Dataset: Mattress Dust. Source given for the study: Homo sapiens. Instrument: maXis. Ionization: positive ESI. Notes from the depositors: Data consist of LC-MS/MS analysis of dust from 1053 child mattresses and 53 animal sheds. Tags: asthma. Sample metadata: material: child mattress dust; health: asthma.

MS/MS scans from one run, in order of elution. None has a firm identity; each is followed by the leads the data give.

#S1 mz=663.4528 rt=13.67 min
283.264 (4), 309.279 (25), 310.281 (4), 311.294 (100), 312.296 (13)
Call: Tentative composition C42H64O4P+. This scan alone may not settle the call.

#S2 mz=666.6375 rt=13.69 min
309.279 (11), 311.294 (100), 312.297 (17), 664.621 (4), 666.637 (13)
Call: Tentative composition C42H84NO4+. Confidence 0.64.
Candidates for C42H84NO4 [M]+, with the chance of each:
dimethylbis[2-(octadecanoyloxy)ethyl]azanium, CCCCCCCCCCCCCCCCCC(=O)OCC[N+](C)(C)CCOC(=O)CCCCCCCCCCCCCCCCC (0.30)
none of these (0.70)
Peaks:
309.279 C20H37O2+
666.637 C42H84NO4+ precursor

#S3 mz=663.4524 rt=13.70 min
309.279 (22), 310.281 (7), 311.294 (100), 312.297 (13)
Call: Tentative composition C42H64O4P+. This scan alone may not settle the call.

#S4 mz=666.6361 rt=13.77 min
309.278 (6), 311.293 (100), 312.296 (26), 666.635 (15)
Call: Tentative composition C42H84NO4+. Confidence 0.64.
Candidates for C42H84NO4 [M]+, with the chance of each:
dimethylbis[2-(octadecanoyloxy)ethyl]azanium, CCCCCCCCCCCCCCCCCC(=O)OCC[N+](C)(C)CCOC(=O)CCCCCCCCCCCCCCCCC (0.30)
none of these (0.70)
Peaks:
309.278 C20H37O2+
666.635 C42H84NO4+ precursor

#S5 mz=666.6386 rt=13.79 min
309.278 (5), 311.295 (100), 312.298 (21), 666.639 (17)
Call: Tentative composition C42H84NO4+. Confidence 0.64.
Candidates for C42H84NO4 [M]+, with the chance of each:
dimethylbis[2-(octadecanoyloxy)ethyl]azanium, CCCCCCCCCCCCCCCCCC(=O)OCC[N+](C)(C)CCOC(=O)CCCCCCCCCCCCCCCCC (0.30)
none of these (0.70)
Peaks:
309.278 C20H37O2+
666.639 C42H84NO4+ precursor

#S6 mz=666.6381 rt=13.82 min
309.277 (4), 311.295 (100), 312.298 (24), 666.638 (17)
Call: Tentative composition C42H84NO4+. Confidence 0.64.
Candidates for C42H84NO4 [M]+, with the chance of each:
dimethylbis[2-(octadecanoyloxy)ethyl]azanium, CCCCCCCCCCCCCCCCCC(=O)OCC[N+](C)(C)CCOC(=O)CCCCCCCCCCCCCCCCC (0.30)
none of these (0.70)
Peaks:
309.277 C20H37O2+
666.638 C42H84NO4+ precursor

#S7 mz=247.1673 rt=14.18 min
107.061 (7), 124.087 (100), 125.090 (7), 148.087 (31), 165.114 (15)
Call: Tentative composition C12H19N6+. Confidence 0.74.
Peaks:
107.061 C6H7N2+
124.087 C6H10N3+
148.087 C8H10N3+
165.114 C8H13N4+

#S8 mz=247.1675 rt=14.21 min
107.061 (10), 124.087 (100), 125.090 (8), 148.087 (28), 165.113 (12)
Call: Tentative composition C12H19N6+. Confidence 0.74.
Peaks:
107.061 C6H7N2+
124.087 C6H10N3+
148.087 C8H10N3+
165.113 C8H13N4+

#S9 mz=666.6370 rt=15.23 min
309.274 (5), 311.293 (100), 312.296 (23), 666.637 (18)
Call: Tentative composition C42H84NO4+. Confidence 0.64.
Candidates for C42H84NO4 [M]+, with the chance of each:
dimethylbis[2-(octadecanoyloxy)ethyl]azanium, CCCCCCCCCCCCCCCCCC(=O)OCC[N+](C)(C)CCOC(=O)CCCCCCCCCCCCCCCCC (0.30)
none of these (0.70)

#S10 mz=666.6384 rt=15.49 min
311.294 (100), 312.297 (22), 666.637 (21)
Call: Tentative composition C42H84NO4+. Confidence 0.64.
Candidates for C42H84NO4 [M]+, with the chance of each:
dimethylbis[2-(octadecanoyloxy)ethyl]azanium, CCCCCCCCCCCCCCCCCC(=O)OCC[N+](C)(C)CCOC(=O)CCCCCCCCCCCCCCCCC (0.30)
none of these (0.70)

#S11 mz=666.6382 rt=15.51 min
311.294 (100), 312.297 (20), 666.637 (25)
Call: Tentative composition C42H84NO4+. Confidence 0.64.
Candidates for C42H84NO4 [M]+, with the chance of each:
dimethylbis[2-(octadecanoyloxy)ethyl]azanium, CCCCCCCCCCCCCCCCCC(=O)OCC[N+](C)(C)CCOC(=O)CCCCCCCCCCCCCCCCC (0.30)
none of these (0.70)
